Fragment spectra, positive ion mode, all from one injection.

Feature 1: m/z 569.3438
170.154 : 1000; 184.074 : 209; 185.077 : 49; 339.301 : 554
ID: Tentative formulas, best first: C29H49N2O9+ (100% of fragment height). If C29H49N2O9+: fragment formulas: 339.301 C20H39N2O2+, 170.154 C10H20NO+. RT 9.8 min.

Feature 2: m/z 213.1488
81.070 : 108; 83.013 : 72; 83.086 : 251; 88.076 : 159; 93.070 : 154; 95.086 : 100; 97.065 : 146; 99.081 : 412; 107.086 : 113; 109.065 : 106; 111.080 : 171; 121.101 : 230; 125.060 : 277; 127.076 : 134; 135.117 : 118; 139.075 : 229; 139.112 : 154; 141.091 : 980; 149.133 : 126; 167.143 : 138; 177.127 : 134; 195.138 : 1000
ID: Likely formula C12H20O3 ([M+H]+, ion C12H21O3+). RT 8.6 min.
Annotated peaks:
  81.070 C6H9+ (loss of C6H12O3)
  83.013 C4H3O2+ (loss of C8H18O)
  83.086 C6H11+ (loss of C6H10O3)
  93.070 C7H9+ (loss of C5H12O3)
  95.086 C7H11+ (loss of C5H10O3)
  97.065 C6H9O+ (loss of C6H12O2)
  99.081 C6H11O+ (loss of C6H10O2)
  107.086 C8H11+ (loss of C4H10O3)
  109.065 C7H9O+ (loss of C5H12O2)
  111.080 C7H11O+ (loss of C5H10O2)
  121.101 C9H13+ (loss of C3H8O3)
  125.060 C7H9O2+ (loss of C5H12O)
  127.076 C7H11O2+ (loss of C5H10O)
  135.117 C10H15+ (loss of C2H6O3)
  139.075 C8H11O2+ (loss of C4H10O)
  139.112 C9H15O+ (loss of C3H6O2)
  141.091 C8H13O2+ (loss of C4H8O)
  149.133 C11H17+ (loss of CH2O2 + H2O)
  167.143 C11H19O+ (loss of CH2O2)
  177.127 C12H17O+ (loss of 2 H2O)
  195.138 C12H19O2+ (loss of H2O)

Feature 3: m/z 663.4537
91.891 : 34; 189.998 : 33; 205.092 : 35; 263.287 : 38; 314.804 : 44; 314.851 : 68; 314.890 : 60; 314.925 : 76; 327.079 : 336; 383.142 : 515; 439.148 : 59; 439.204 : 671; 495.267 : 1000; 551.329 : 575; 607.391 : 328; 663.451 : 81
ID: Likely Tris(2,4-di-tert-butylphenyl)phosphate, CC(C)(C)c1ccc(OP(=O)(Oc2ccc(C(C)(C)C)cc2C(C)(C)C)Oc2ccc(C(C)(C)C)cc2C(C)(C)C)c(C(C)(C)C)c1 (C42H63O4P, [M+H]+). Class: Organic phosphoric acids and derivatives. RT 11.6 min.
Annotated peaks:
  327.079 C18H16O4P+
  383.142 C22H24O4P+
  439.204 C26H32O4P+
  495.267 C30H40O4P+ (loss of C12H24)
  551.329 C34H48O4P+ (loss of C8H16)
  607.391 C38H56O4P+ (loss of C4H8)
  663.451 C42H64O4P+ precursor
Ranked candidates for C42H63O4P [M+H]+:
  Tris(2,4-di-tert-butylphenyl)phosphate, CC(C)(C)c1ccc(OP(=O)(Oc2ccc(C(C)(C)C)cc2C(C)(C)C)Oc2ccc(C(C)(C)C)cc2C(C)(C)C)c(C(C)(C)C)c1 (76%)
  tris(3,5-ditert-butylphenyl) phosphate, CC(C)(C)c1cc(OP(=O)(Oc2cc(C(C)(C)C)cc(C(C)(C)C)c2)Oc2cc(C(C)(C)C)cc(C(C)(C)C)c2)cc(C(C)(C)C)c1 (4%)
  none of these (20%)

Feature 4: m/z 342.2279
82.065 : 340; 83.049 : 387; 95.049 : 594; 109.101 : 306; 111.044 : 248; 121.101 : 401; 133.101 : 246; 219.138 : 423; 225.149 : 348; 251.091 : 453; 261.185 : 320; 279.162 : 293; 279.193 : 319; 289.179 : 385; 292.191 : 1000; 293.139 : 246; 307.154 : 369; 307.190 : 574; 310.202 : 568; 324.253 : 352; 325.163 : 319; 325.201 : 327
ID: Tentative composition C18H32NO5+. RT 8.4 min.
Annotated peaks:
  82.065 C5H8N+
  83.049 C5H7O+
  95.049 C6H7O+
  109.101 C8H13+
  111.044 C6H7O2+
  121.101 C9H13+
  133.101 C10H13+
  225.149 C13H21O3+ (loss of C5H11NO2)
  261.185 C17H25O2+ (loss of CH7NO3)
  289.179 C18H25O3+ (loss of 2 H2O + NH3)
  292.191 C17H26NO3+ (loss of CH6O2)
  307.190 C18H27O4+ (loss of H2O + NH3)
  310.202 C17H28NO4+ (loss of CH4O)
  325.201 C18H29O5+ (loss of NH3)

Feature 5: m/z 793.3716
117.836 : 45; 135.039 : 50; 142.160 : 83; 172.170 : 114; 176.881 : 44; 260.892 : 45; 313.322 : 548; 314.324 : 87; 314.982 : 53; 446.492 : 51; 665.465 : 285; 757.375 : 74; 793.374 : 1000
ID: Low-mass fragments fit 172.170 C10H22NO+, 142.160 C9H20N+. RT 9.1 min.

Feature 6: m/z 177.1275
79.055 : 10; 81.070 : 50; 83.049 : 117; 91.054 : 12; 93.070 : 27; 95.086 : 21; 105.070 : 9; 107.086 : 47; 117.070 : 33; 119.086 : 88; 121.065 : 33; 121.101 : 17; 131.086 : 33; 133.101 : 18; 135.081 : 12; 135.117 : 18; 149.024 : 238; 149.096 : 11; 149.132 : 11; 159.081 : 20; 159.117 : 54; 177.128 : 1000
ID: The ion is C12H17O+. RT 8.5 min.
Annotated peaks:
  79.055 C6H7+ (loss of C6H10O)
  81.070 C6H9+ (loss of C6H8O)
  83.049 C5H7O+ (loss of C7H10)
  91.054 C7H7+ (loss of C5H10O)
  93.070 C7H9+ (loss of C5H8O)
  95.086 C7H11+ (loss of C5H6O)
  107.086 C8H11+ (loss of C4H6O)
  117.070 C9H9+ (loss of C3H8O)
  119.086 C9H11+ (loss of C3H6O)
  121.065 C8H9O+ (loss of C4H8)
  121.101 C9H13+ (loss of C3H4O)
  131.086 C10H11+ (loss of C2H6O)
  133.101 C10H13+ (loss of C2H4O)
  135.081 C9H11O+ (loss of C3H6)
  135.117 C10H15+ (loss of C2H2O)
  149.096 C10H13O+ (loss of C2H4)
  149.132 C11H17+ (loss of CO)
  159.117 C12H15+ (loss of H2O)
  177.128 C12H17O+ precursor

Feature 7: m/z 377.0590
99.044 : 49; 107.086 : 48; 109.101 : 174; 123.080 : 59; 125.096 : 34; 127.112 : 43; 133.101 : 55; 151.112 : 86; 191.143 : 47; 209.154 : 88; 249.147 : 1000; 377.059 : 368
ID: Low-mass fragments fit 151.112 C10H15O+, 133.101 C10H13+, 123.080 C8H11O+, 109.101 C8H13+. RT 8.7 min.

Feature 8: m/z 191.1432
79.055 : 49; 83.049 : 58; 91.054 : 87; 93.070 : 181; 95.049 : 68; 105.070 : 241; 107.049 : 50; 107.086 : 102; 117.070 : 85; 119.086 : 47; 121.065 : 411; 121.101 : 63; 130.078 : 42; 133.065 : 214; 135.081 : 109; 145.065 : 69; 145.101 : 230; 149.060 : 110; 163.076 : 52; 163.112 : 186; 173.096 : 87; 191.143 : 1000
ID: The ion is C13H19O+. This scan alone may not settle the call. RT 9.5 min.
Annotated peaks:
  79.055 C6H7+ (loss of C7H12O)
  83.049 C5H7O+ (loss of C8H12)
  91.054 C7H7+ (loss of C6H12O)
  93.070 C7H9+ (loss of C6H10O)
  95.049 C6H7O+ (loss of C7H12)
  105.070 C8H9+ (loss of C5H10O)
  107.049 C7H7O+ (loss of C6H12)
  107.086 C8H11+ (loss of C5H8O)
  117.070 C9H9+ (loss of C4H10O)
  119.086 C9H11+ (loss of C4H8O)
  121.065 C8H9O+ (loss of C5H10)
  121.101 C9H13+ (loss of C4H6O)
  130.078 C10H10+•
  133.065 C9H9O+ (loss of C4H10)
  135.081 C9H11O+ (loss of C4H8)
  145.101 C11H13+ (loss of C2H6O)
  163.112 C11H15O+ (loss of C2H4)
  191.143 C13H19O+ precursor

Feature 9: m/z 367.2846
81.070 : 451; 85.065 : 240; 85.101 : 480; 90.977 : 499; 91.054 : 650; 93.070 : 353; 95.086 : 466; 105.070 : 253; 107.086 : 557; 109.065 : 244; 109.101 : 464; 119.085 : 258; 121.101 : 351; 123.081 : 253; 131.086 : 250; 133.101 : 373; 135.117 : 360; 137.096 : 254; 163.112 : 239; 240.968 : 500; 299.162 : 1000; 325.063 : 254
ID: Tentative composition C22H39O4+. RT 10.1 min.
Annotated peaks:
  81.070 C6H9+
  85.065 C5H9O+
  85.101 C6H13+
  91.054 C7H7+
  93.070 C7H9+
  95.086 C7H11+
  105.070 C8H9+
  107.086 C8H11+
  109.065 C7H9O+
  109.101 C8H13+
  119.085 C9H11+
  121.101 C9H13+
  123.081 C8H11O+
  131.086 C10H11+
  133.101 C10H13+
  135.117 C10H15+
  137.096 C9H13O+
  163.112 C11H15O+

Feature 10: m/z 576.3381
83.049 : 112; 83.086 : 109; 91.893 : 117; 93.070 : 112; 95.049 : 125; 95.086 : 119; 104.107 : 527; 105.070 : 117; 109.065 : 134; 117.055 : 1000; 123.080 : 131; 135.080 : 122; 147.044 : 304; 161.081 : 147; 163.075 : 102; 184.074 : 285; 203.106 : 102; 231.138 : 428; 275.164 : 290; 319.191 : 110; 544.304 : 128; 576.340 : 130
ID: The ion is C28H50NO11+. This scan alone may not settle the call. RT 8.7 min.
Annotated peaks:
  83.049 C5H7O+
  83.086 C6H11+
  93.070 C7H9+
  95.049 C6H7O+
  95.086 C7H11+
  105.070 C8H9+
  109.065 C7H9O+
  117.055 C5H9O3+
  123.080 C8H11O+
  135.080 C9H11O+
  147.044 C9H7O2+
  161.081 C7H13O4+
  163.075 C10H11O2+
  184.074 C9H12O4+•
  231.138 C15H19O2+
  576.340 C28H50NO11+ precursor

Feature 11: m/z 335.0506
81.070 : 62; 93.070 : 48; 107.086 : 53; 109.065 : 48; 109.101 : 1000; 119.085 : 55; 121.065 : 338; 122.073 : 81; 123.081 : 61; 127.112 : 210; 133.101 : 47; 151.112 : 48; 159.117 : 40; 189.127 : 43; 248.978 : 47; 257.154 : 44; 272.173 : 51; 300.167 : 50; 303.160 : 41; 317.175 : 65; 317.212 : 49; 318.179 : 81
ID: Low-mass fragments fit 127.112 C8H15O+, 123.081 C8H11O+, 121.065 C8H9O+, 119.085 C9H11+, 109.101 C8H13+, 107.086 C8H11+, 81.070 C6H9+. Tentative formulas, best first: C14H16BrN4O+ (73% of fragment height); C17H16ClO3S+ (73% of fragment height). RT 9.0 min.

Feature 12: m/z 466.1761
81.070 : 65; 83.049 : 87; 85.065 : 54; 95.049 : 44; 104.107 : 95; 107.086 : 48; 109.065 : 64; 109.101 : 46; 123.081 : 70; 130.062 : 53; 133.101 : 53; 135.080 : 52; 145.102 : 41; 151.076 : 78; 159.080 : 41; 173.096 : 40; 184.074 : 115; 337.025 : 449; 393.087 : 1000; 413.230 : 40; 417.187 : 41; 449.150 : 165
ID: Neutral losses: NH3 to 449.150. Tentative formulas, best first: C28H24N3O4+ (97% of fragment height). If C28H24N3O4+: peaks explained: 449.150 C28H21N2O4+, 393.087 C24H13N2O4+, 173.096 C12H13O+, 159.080 C11H11O+, 151.076 C9H11O2+, 145.102 C11H13+, 135.080 C9H11O+, 133.101 C10H13+, 123.081 C8H11O+, 109.101 C8H13+, 109.065 C7H9O+, 107.086 C8H11+, 95.049 C6H7O+, 85.065 C5H9O+, 83.049 C5H7O+, 81.070 C6H9+. RT 9.0 min.

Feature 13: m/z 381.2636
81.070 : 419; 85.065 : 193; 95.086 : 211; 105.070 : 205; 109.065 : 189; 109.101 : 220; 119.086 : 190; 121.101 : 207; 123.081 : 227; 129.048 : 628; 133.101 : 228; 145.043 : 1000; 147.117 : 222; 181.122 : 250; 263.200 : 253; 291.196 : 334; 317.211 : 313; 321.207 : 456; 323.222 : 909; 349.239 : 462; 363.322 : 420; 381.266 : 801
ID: Tentative composition C22H37O5+. RT 10.2 min.
Annotated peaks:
  81.070 C6H9+
  85.065 C5H9O+
  95.086 C7H11+
  105.070 C8H9+
  109.065 C7H9O+
  109.101 C8H13+
  119.086 C9H11+
  121.101 C9H13+
  123.081 C8H11O+
  133.101 C10H13+
  147.117 C11H15+
  181.122 C11H17O2+
  263.200 C17H27O2+ (loss of C5H10O3)
  291.196 C18H27O3+ (loss of C4H10O2)
  317.211 C20H29O3+ (loss of C2H8O2)
  321.207 C19H29O4+ (loss of C3H8O)
  323.222 C19H31O4+ (loss of C3H6O)
  349.239 C21H33O4+ (loss of CH4O)
  381.266 C22H37O5+ precursor

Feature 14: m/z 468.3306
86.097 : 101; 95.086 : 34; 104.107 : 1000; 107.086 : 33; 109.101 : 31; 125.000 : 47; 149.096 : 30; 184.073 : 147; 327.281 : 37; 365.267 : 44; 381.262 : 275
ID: Tentative composition C26H46NO6+. The call may need more than this one scan. RT 9.8 min.
Annotated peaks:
  184.073 C9H12O4+•

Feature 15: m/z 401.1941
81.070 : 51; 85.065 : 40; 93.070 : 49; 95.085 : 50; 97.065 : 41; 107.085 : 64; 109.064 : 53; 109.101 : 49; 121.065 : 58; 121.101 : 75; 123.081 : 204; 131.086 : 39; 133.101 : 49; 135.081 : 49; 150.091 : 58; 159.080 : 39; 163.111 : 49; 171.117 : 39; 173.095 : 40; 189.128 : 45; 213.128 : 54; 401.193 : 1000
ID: Low-mass fragments fit 171.117 C13H15+, 159.080 C11H11O+, 150.091 C9H12NO+, 135.081 C9H11O+, 133.101 C10H13+, 131.086 C10H11+, 123.081 C8H11O+, 121.101 C9H13+, 121.065 C8H9O+, 109.101 C8H13+, 107.085 C8H11+, 97.065 C6H9O+, 95.085 C7H11+, 93.070 C7H9+, 85.065 C5H9O+, 81.070 C6H9+. RT 8.5 min.

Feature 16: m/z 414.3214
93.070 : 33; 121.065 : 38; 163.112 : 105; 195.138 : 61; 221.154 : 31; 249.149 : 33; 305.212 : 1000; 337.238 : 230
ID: Tentative composition C23H44NO5+. This scan alone may not settle the call. Some main peaks are unassigned, so the spectrum may be mixed. RT 10.4 min.

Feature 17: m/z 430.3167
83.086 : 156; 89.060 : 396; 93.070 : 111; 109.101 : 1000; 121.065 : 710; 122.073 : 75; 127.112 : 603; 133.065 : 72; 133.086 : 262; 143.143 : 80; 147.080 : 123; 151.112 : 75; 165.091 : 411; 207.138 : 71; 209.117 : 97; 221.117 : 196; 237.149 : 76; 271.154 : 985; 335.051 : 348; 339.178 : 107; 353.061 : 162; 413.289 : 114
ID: Tentative composition C23H44NO6+. RT 9.0 min.
Annotated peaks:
  83.086 C6H11+
  93.070 C7H9+
  109.101 C8H13+
  121.065 C8H9O+
  127.112 C8H15O+
  133.065 C9H9O+
  143.143 C9H19O+
  147.080 C10H11O+
  151.112 C10H15O+
  165.091 C10H13O2+
  207.138 C13H19O2+
  209.117 C12H17O3+
  221.117 C13H17O3+
  271.154 C14H23O5+ (loss of C9H21NO)

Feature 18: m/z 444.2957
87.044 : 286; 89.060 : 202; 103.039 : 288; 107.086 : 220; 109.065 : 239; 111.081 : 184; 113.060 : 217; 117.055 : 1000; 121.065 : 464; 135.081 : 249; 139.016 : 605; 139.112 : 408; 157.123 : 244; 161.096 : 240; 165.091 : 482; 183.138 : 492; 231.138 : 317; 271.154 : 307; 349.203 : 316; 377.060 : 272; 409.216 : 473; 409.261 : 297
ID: Likely formula C23H38O7 ([M+NH4]+, ion C23H42NO7+). This scan alone may not settle the call. RT 8.8 min.
Annotated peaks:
  87.044 C4H7O2+
  89.060 C4H9O2+
  103.039 C4H7O3+
  107.086 C8H11+
  109.065 C7H9O+
  111.081 C7H11O+
  113.060 C6H9O2+
  117.055 C5H9O3+
  121.065 C8H9O+
  135.081 C9H11O+
  139.112 C9H15O+
  157.123 C9H17O2+
  161.096 C11H13O+
  165.091 C10H13O2+
  183.138 C11H19O2+
  231.138 C15H19O2+
  271.154 C14H23O5+ (loss of C9H19NO2)

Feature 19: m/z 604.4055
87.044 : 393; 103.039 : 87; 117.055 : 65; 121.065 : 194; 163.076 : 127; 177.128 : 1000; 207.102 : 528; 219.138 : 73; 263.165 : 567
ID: Tentative formulas, best first: C31H58NO10+ (96% of fragment height). If C31H58NO10+: fragment formulas: 263.165 C16H23O3+, 219.138 C14H19O2+, 207.102 C12H15O3+, 177.128 C12H17O+, 163.076 C10H11O2+, 121.065 C8H9O+, 117.055 C5H9O3+, 103.039 C4H7O3+, 87.044 C4H7O2+. RT 10.5 min.

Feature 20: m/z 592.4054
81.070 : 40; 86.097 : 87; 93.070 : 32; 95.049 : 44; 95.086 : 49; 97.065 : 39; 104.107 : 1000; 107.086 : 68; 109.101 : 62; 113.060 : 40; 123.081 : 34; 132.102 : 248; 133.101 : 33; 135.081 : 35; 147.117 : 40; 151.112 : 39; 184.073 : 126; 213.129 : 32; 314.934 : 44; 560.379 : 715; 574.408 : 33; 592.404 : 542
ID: Neutral losses: CH4O to 560.379. Tentative formulas, best first: C30H58NO10+ (90% of fragment height). If C30H58NO10+: fragments: 560.379 C29H54NO9+, 109.101 C8H13+, 107.086 C8H11+, 95.086 C7H11+, 95.049 C6H7O+, 81.070 C6H9+. RT 10.0 min.

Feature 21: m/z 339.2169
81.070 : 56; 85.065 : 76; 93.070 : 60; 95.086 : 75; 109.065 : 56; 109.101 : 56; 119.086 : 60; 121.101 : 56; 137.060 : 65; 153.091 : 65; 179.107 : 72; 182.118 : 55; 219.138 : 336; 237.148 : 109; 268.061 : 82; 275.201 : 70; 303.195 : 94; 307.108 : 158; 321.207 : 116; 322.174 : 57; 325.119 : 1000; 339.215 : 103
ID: Tentative composition C19H31O5+. Some main peaks are unassigned, so the spectrum may be mixed. RT 9.5 min.

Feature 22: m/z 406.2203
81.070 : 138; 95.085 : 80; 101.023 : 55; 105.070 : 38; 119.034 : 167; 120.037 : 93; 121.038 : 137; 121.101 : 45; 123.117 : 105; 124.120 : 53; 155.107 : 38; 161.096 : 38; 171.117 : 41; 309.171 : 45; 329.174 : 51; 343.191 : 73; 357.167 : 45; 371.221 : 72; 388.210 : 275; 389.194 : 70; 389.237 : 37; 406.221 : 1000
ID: Tentative composition C20H33NNaO6+. RT 9.3 min.
Annotated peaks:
  81.070 C6H9+
  95.085 C7H11+
  101.023 C4H5O3+
  105.070 C8H9+
  119.034 C4H7O4+
  121.101 C9H13+
  123.117 C9H15+
  155.107 C9H15O2+
  161.096 C11H13O+
  171.117 C13H15+
  309.171 C17H25O5+ (loss of C3H8NNaO)
  388.210 C20H31NNaO5+ (loss of H2O)
  389.194 C20H30NaO6+ (loss of NH3)
  406.221 C20H33NNaO6+ precursor

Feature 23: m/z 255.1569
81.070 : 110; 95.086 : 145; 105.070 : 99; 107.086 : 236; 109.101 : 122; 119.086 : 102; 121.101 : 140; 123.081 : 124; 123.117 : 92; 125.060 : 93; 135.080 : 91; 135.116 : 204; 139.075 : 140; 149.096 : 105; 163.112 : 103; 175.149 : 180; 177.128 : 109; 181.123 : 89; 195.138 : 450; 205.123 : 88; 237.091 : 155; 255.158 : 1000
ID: No annotation. RT 8.5 min.

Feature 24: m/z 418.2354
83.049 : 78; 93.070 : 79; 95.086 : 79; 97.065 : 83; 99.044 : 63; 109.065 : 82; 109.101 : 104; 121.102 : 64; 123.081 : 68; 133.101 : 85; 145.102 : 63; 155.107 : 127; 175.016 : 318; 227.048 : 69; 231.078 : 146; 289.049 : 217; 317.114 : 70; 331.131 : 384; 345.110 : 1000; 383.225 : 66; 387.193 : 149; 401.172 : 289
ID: Neutral losses: CH5N to 387.193. Low-mass fragments fit 155.107 C9H15O2+, 145.102 C11H13+, 133.101 C10H13+, 123.081 C8H11O+, 121.102 C9H13+, 109.101 C8H13+, 109.065 C7H9O+, 99.044 C5H7O2+, 97.065 C6H9O+, 95.086 C7H11+, 93.070 C7H9+, 83.049 C5H7O+. RT 9.5 min.

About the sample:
Source given for the study: Ocean Environmental Samples
MS platform: Q Exactive
Method: Q Exactive LC-MS
Title: 220420 PlumesBlooms EnvMetabOrbi
Repository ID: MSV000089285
